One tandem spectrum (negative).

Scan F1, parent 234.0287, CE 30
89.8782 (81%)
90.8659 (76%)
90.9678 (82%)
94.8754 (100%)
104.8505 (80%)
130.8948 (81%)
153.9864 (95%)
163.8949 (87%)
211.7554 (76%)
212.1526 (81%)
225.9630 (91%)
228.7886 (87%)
Reads as inorganic or metal-containing ion. RT = 2.0 min

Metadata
Species: Mus musculus
Mass spectrometer: Thermo Scientific Orbitrap Fusion
Genotype: Slc25a13 knockout
Method: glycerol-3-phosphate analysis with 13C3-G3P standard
Material: liver
Treatment: 5% glycerol in drinking water
Time: 2 days
This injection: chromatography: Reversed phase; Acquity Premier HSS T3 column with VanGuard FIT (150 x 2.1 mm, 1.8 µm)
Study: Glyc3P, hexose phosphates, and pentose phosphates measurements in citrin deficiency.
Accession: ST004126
